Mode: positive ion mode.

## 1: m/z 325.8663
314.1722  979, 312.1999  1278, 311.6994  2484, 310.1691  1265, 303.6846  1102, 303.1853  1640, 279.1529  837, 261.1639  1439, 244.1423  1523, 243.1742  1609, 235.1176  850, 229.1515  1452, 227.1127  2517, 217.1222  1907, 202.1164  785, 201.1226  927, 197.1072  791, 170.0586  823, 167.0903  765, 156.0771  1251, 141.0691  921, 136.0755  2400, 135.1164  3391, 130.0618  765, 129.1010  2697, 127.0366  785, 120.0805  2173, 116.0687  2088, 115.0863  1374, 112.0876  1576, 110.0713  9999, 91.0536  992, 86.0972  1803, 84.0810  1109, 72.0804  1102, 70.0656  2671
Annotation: Small ions: 120.0805 C8H10N+, 115.0863 C5H11N2O+, 110.0713 C5H8N3+, 84.0810 C5H10N+, 72.0804 C4H10N+. Possible markers: 120.0805 (phenylalanine immonium), 110.0713 (histidine immonium). RT 3.0 min.

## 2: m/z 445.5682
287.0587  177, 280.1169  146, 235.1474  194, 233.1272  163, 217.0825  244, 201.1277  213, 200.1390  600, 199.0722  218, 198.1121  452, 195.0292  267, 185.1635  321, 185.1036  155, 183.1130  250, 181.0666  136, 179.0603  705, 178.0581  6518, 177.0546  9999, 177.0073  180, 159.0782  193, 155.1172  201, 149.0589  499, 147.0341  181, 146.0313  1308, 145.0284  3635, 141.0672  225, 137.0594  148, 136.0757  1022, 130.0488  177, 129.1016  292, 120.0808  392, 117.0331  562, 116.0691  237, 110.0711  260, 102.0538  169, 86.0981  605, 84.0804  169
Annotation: Small ions: 136.0757 C8H10NO+, 117.0331 C8H5O+. RT 3.0 min.

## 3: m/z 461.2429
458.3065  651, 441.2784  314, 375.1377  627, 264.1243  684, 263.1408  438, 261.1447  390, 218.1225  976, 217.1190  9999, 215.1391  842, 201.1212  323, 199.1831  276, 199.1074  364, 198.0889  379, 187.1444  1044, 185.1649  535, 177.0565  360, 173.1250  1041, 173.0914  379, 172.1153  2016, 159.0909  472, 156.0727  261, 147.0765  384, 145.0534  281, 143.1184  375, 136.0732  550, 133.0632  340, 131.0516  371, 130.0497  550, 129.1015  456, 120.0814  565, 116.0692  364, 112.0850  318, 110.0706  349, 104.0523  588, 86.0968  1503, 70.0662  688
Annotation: Small ions: 130.0497 C5H8NO3+, 86.0968 C5H12N+. Possible markers: 86.0968 (leucine or isoleucine immonium). RT 3.1 min.

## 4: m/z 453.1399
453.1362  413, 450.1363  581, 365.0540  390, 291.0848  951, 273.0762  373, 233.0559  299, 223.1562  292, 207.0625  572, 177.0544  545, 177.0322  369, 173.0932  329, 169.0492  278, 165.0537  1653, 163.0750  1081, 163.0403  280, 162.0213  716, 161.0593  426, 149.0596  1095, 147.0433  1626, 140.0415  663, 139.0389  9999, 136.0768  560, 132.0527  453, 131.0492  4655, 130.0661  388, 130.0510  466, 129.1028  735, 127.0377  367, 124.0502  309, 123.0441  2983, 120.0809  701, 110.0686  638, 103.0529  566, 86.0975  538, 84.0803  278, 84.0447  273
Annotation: C21H25O11+; most likely C21H24O11 as [M+H]+. No structure assigned. Confidence 0.76. RT 3.1 min.
Ranked candidates for C21H24O11 [M+H]+: Catechin 7-O-glucopyranoside, OCC1OC(Oc2cc(O)c3c(c2)OC(c2ccc(O)c(O)c2)C(O)C3)C(O)C(O)C1O, p=0.21 | Catechin 3-O-glucose, OCC1OC(OC2Cc3c(O)cc(O)cc3OC2c2ccc(O)c(O)c2)C(O)C(O)C1O, p=0.08 | Catechin-5-O-glucoside, OCC1OC(Oc2cc(O)cc3c2CC(O)C(c2ccc(O)c(O)c2)O3)C(O)C(O)C1O, p=0.06 | Catechin 3'-glucoside, OCC1OC(Oc2cc(C3Oc4cc(O)cc(O)c4CC3O)ccc2O)C(O)C(O)C1O, p=0.03 | other, p=0.62

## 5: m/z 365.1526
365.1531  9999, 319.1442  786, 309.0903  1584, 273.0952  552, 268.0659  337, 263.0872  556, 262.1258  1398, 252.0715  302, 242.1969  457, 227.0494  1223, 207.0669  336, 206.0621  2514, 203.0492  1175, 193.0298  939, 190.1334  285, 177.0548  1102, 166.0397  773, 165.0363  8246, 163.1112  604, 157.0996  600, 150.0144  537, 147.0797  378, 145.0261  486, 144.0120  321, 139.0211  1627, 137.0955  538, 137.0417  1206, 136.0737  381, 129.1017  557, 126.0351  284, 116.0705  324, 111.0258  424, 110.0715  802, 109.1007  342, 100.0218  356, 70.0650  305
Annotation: Mass differences fit C4H8 to 309.0903. Small ions: 163.1112 C11H15O+, 137.0955 C9H13O+, 129.1017 C6H13N2O+, 110.0715 C5H8N3+. RT 3.1 min.

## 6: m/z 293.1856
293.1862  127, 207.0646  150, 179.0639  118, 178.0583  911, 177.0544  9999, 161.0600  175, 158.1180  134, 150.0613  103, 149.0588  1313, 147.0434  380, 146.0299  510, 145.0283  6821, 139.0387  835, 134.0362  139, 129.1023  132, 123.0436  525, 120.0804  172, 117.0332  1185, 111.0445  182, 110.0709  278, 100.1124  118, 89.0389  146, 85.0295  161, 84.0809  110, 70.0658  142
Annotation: C16H25N2O3+; most likely C16H24N2O3 as [M+H]+. No structure assigned. Likely class: Cinnamic acids and derivatives. Confidence 0.86. RT 3.1 min.
Ranked candidates for C16H24N2O3 [M+H]+: CNCCCCCNC(=O)C=Cc1ccc(O)c(OC)c1 (in silico), p=0.12 | COc1cc(C=CC(=O)NCCCCCCN)ccc1O (in silico), p=0.07 | other, p=0.81

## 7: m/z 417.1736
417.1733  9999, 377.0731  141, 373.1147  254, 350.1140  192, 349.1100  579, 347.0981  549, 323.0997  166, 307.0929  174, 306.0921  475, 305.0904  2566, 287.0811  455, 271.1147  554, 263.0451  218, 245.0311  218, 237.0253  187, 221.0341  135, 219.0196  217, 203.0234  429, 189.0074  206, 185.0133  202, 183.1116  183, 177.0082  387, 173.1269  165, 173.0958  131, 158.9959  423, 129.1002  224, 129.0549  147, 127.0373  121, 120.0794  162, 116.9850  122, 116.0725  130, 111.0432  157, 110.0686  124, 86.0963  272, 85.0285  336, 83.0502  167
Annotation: Mass differences fit C5H8 to 349.1100, C6H10O4 to 271.1147. Small ions: 129.0549 C6H9O3+, 86.0963 C5H12N+, 85.0285 C4H5O2+. RT 3.1 min.

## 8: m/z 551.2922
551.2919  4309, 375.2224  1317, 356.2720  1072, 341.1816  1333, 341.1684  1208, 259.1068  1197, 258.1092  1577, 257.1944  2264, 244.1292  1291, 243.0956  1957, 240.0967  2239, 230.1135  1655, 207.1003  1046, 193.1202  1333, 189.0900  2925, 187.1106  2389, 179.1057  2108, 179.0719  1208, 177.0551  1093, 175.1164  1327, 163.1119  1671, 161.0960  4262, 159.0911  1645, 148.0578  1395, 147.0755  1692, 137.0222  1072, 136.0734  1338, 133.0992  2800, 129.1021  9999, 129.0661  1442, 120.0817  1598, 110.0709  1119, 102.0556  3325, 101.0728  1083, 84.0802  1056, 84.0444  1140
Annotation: Small ions: 163.1119 C11H15O+, 159.0911 C10H11N2+, 129.1021 C6H13N2O+, 129.0661 C5H9N2O2+, 84.0444 C4H6NO+. Possible markers: 159.0911 (tryptophan immonium). RT 3.2 min.

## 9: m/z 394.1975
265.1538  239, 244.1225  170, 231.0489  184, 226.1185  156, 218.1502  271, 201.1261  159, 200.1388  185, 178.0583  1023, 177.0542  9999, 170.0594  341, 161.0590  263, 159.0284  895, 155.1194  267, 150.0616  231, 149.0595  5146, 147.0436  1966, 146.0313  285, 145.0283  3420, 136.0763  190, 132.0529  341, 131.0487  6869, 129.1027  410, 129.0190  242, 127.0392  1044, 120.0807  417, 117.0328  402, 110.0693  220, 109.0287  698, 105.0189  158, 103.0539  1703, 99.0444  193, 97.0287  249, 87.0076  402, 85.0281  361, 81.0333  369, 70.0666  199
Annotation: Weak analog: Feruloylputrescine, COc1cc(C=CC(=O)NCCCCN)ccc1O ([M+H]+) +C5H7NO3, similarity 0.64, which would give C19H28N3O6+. Formula candidates: C19H28N3O6+ 0.87. The first would be C19H27N3O6 as [M+H]+. Small ions: 159.0284 C6H7O5+, 131.0487 C9H7O+, 127.0392 C6H7O3+, 109.0287 C6H5O2+, 103.0539 C8H7+. RT 3.2 min.

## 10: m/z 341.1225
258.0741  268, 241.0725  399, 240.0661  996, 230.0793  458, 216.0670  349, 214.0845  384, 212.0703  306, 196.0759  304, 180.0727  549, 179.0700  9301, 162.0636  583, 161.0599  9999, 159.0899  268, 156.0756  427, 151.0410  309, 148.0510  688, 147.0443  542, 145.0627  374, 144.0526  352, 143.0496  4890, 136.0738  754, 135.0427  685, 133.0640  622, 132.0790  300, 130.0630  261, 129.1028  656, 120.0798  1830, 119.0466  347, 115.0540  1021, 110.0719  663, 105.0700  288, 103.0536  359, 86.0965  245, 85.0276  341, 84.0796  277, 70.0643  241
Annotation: Mass differences fit C6H10O5 to 179.0700, C6H12O6 to 161.0599. Small ions: 115.0540 C9H7+. RT 3.2 min.

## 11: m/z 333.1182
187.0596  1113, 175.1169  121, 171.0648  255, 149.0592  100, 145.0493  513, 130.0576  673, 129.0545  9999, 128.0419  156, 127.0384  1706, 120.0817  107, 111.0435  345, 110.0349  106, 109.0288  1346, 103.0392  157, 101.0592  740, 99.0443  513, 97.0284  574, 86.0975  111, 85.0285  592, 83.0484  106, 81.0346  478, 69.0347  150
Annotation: Peaks explained: 187.0596 C8H11O5+, 129.0545 C6H9O3+, 127.0384 C6H7O3+, 109.0288 C6H5O2+. C14H21O9+; most likely C14H20O9 as [M+H]+. No structure assigned. Confidence 0.88. RT 3.2 min.
Ranked candidates for C14H20O9 [M+H]+: CC(=O)OCC1OC(OC2=C(C)OC(C)C2=O)C(O)C(O)C1O (in silico), p=0.19 | other, p=0.81

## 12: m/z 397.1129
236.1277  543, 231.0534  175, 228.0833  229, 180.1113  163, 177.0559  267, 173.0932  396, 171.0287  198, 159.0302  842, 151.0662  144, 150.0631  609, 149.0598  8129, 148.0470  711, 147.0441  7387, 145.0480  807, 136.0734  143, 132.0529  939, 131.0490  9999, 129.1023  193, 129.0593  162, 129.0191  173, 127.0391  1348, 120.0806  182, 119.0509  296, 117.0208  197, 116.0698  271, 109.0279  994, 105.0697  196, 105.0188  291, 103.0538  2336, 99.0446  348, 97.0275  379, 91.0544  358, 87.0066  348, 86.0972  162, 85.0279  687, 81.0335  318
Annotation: C18H21O10+; most likely C18H20O10 as [M+H]+. No structure assigned. Confidence 0.71. RT 3.2 min.
Ranked candidates for C18H20O10 [M+H]+: O=C(O)CC(=O)OCC1OC(OC(=O)C=Cc2ccccc2)C(O)C(O)C1O (in silico), p=0.17 | other, p=0.83

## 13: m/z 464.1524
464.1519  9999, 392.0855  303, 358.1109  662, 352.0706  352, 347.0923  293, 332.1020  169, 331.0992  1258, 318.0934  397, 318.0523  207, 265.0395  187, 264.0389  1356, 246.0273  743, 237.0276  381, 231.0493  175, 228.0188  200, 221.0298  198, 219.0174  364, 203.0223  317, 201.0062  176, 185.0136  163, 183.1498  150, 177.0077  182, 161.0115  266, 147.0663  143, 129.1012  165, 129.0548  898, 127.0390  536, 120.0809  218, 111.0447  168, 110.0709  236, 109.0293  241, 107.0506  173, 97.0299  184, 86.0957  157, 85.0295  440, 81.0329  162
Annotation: The ion is C20H27NNaO10+. Another ion of the same compound would help confirm this. RT 3.3 min.

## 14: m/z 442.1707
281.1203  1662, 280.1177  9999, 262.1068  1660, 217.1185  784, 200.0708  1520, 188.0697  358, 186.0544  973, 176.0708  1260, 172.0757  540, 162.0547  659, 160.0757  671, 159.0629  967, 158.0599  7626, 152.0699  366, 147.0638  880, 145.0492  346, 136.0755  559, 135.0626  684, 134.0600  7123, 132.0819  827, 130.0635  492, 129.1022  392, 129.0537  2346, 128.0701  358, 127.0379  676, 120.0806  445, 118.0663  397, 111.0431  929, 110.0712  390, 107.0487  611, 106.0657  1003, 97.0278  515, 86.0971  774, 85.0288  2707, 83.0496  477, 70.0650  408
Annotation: Fragment formulas: 280.1177 C14H18NO5+, 158.0599 C10H8NO+, 134.0600 C8H8NO+, 85.0288 C4H5O2+. C20H28NO10+; most likely C20H27NO10 as [M+H]+. No structure assigned. Confidence 0.85. RT 3.3 min.

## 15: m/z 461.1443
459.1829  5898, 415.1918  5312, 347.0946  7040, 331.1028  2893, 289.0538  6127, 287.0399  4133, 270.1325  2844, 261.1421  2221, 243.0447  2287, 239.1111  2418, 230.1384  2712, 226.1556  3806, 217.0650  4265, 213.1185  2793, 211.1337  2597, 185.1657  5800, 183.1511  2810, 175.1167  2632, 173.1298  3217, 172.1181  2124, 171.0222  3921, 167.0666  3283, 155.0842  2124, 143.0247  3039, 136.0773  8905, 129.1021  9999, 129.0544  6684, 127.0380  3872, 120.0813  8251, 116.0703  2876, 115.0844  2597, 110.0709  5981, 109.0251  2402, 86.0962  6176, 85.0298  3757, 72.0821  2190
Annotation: Small ions: 129.1021 C6H13N2O+, 129.0544 C6H9O3+, 116.0703 C5H10NO2+, 110.0709 C5H8N3+, 86.0962 C5H12N+. Possible markers: 110.0709 (histidine immonium), 86.0962 (leucine or isoleucine immonium). RT 3.3 min.

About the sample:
Source given for the study: food metagenome
MS platform: maXis
Preparation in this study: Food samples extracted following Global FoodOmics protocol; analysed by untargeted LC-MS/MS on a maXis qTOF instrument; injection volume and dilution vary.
Method: dilution 1x
Material: Frederick (purple) passion fruit
Project: GFOP - subsets - Qemistree
Tags: food, global foodomics
